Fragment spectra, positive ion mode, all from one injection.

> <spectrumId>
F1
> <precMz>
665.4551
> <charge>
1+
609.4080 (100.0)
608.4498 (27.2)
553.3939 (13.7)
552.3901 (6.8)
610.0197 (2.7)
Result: Best ion formula, uncertain: C42H64O4P+. The selected precursor is its M+2 isotope peak. It comes off at 58.8 min.

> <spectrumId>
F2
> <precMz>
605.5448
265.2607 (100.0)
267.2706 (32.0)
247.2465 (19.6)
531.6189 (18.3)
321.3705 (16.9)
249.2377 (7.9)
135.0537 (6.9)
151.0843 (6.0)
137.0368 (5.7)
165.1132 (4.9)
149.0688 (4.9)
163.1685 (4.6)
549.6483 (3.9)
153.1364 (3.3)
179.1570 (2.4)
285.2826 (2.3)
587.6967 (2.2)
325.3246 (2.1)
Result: Composition C39H73O4+; not identified further. This scan alone may not settle the call. It comes off at 59.0 min.

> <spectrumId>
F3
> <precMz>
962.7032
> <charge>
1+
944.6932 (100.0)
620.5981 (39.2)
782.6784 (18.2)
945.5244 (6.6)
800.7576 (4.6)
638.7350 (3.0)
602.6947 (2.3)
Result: Best ion formula, uncertain: C52H100NO14+. This scan alone may not settle the call. It comes off at 59.2 min.

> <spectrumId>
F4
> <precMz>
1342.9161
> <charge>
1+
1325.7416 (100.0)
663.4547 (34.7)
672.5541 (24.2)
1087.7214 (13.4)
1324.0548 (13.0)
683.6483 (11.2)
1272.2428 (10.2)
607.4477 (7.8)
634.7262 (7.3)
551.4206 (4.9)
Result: Best ion formula, uncertain: C84H130NO8P2+. This ion alone may not settle the call. Much of the strong signal is not assigned to this ion. It comes off at 58.9 min.

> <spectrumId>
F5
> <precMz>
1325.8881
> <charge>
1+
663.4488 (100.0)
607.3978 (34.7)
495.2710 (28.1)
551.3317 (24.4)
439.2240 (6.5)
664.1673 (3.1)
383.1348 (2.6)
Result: Best ion formula, uncertain: C84H127O8P2+. This ion alone may not settle the call. Much of the strong signal is not assigned to this ion. It comes off at 58.9 min.

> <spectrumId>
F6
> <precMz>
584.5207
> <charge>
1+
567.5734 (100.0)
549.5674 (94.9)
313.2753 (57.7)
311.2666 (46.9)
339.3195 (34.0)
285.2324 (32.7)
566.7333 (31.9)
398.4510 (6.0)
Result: Best ion formula, uncertain: C35H70NO5+. Much of the strong signal is not assigned to this ion. It comes off at 58.7 min.

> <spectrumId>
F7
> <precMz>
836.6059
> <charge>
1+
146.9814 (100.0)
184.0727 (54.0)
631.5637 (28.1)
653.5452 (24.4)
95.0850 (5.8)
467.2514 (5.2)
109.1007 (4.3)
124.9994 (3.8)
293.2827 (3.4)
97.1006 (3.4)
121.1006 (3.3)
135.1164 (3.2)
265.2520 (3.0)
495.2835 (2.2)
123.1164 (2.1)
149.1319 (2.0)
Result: Best ion formula, uncertain: C46H88NNaO8P+. This scan alone may not settle the call. (p = 0.67). It comes off at 59.3 min.
Annotated peaks: m/z 95.0850 C7H11+; m/z 109.1007 C8H13+; m/z 146.9814 C2H5NaO4P+; m/z 467.2514 C23H41NaO6P+

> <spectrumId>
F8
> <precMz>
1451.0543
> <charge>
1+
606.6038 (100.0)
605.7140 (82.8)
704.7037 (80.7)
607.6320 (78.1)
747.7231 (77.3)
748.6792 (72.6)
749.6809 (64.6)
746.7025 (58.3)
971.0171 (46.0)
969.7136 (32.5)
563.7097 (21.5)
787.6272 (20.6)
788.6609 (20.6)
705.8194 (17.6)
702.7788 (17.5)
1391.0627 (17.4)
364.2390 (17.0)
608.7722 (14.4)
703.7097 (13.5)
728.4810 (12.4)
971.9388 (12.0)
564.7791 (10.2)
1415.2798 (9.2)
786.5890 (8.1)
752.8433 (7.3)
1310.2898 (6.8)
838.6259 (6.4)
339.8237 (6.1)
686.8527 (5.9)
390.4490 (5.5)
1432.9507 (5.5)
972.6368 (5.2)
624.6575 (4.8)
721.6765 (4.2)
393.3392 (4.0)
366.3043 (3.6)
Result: Best ion formula, uncertain: C79H154NO17P2+. This scan alone may not settle the call. Much of the strong signal is not assigned to this ion. It comes off at 59.0 min.

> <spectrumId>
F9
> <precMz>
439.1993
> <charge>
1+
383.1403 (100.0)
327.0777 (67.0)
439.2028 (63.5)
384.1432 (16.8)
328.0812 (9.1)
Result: C26H32O4P+; most likely C26H31O4P as [M+H]+. No structure assigned. (p = 0.78). It comes off at 59.1 min.
Ranked candidates for C26H31O4P [M+H]+: bis(4-tert-butylphenyl) phenyl phosphate, CC(C)(C)c1ccc(OP(=O)(Oc2ccccc2)Oc2ccc(C(C)(C)C)cc2)cc1: 0.30; bis(2-tert-butylphenyl) phenyl phosphate, CC(C)(C)c1ccccc1OP(=O)(Oc1ccccc1)Oc1ccccc1C(C)(C)C: 0.12; (2,4-ditert-butylphenyl) diphenyl phosphate, CC(C)(C)c1ccc(OP(=O)(Oc2ccccc2)Oc2ccccc2)c(C(C)(C)C)c1: 0.03; other: 0.55
Annotated peaks: m/z 327.0777 C18H16O4P+; m/z 383.1403 C22H24O4P+ loss of C4H8; m/z 439.2028 C26H32O4P+ (precursor)

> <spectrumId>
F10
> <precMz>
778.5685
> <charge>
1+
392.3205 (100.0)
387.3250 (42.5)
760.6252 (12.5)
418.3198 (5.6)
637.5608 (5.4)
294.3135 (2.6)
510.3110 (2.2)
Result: Best ion formula, uncertain: C45H81NO7P+. It comes off at 58.7 min.
Annotated peaks: m/z 387.3250 C26H43O2+

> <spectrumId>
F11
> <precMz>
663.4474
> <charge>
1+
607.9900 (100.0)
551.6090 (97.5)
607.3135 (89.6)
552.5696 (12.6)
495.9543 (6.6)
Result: Composition C42H64O4P+; not identified further. This scan alone may not settle the call. Much of the strong signal is not assigned to this ion. It comes off at 58.8 min.

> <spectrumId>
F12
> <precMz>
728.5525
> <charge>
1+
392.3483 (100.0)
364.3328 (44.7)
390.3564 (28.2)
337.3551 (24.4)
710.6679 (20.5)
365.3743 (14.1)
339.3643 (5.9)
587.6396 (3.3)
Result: Best ion formula, uncertain: C41H79NO7P+. This scan alone may not settle the call. Much of the strong signal is not assigned to this ion. It comes off at 59.0 min.

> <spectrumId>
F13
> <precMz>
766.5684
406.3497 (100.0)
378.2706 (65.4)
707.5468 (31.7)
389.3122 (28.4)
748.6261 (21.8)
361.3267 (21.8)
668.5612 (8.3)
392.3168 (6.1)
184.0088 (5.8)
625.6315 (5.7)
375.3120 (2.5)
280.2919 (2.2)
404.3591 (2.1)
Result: Best ion formula, uncertain: C44H81NO7P+. It comes off at 59.1 min.

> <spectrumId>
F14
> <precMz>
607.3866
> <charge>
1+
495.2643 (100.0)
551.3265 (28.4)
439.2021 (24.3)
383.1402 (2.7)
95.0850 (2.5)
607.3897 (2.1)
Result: C38H56O4P+; most likely C38H55O4P as [M+H]+. No structure assigned. Class: Organic phosphoric acids and derivatives. (p = 0.88). It comes off at 58.9 min.
Ranked candidates for C38H55O4P [M+H]+: CC(C)(C)c1ccc(OP(=O)(Oc2ccc(C(C)(C)C)cc2C(C)(C)C)Oc2ccc(C(C)(C)C)cc2C(C)(C)C)cc1 (in silico): 0.16; (2-tert-butylphenyl) bis(2,4-ditert-butylphenyl) phosphate, CC(C)(C)c1ccc(OP(=O)(Oc2ccccc2C(C)(C)C)Oc2ccc(C(C)(C)C)cc2C(C)(C)C)c(C(C)(C)C)c1: 0.04; other: 0.80
Annotated peaks: m/z 439.2021 C26H32O4P+; m/z 495.2643 C30H40O4P+; m/z 551.3265 C34H48O4P+ loss of C4H8; m/z 607.3897 C38H56O4P+ (precursor)

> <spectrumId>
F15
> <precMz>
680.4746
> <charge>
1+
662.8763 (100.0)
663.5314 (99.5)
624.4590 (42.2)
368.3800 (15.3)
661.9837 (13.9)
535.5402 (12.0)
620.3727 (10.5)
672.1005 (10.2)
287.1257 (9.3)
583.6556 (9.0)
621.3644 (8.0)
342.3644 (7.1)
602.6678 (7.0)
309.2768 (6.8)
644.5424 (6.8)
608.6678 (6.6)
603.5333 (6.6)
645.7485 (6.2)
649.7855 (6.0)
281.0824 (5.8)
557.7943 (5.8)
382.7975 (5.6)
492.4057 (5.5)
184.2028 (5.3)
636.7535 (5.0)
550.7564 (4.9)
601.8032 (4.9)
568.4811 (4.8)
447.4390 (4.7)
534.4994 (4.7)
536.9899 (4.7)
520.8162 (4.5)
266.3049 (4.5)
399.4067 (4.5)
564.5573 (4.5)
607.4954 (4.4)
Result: Best ion formula, uncertain: C42H67NO4P+. This ion alone may not settle the call. It comes off at 58.8 min.

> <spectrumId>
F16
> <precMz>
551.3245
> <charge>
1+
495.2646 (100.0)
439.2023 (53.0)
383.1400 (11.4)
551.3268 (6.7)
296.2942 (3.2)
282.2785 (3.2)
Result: Tentatively bis(2,4-ditert-butylphenyl) phenyl phosphate, CC(C)(C)c1ccc(OP(=O)(Oc2ccccc2)Oc2ccc(C(C)(C)C)cc2C(C)(C)C)c(C(C)(C)C)c1 (C34H47O4P, [M+H]+). Class: Organic phosphoric acids and derivatives. (p = 0.54). It comes off at 58.9 min.
Ranked candidates for C34H47O4P [M+H]+: bis(2,4-ditert-butylphenyl) phenyl phosphate, CC(C)(C)c1ccc(OP(=O)(Oc2ccccc2)Oc2ccc(C(C)(C)C)cc2C(C)(C)C)c(C(C)(C)C)c1: 0.54; other: 0.46
Annotated peaks: m/z 383.1400 C22H24O4P+; m/z 439.2023 C26H32O4P+; m/z 495.2646 C30H40O4P+ loss of C4H8; m/z 551.3268 C34H48O4P+ (precursor)

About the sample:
Sample origin: Homo sapiens
Mass spectrometer: LTQ Orbitrap Velos
Time: 24 hours
Material: Calu-3 2B4 cells
Treatment: icMERS-CoV infection
Method: lipidomics, positive mode
Project: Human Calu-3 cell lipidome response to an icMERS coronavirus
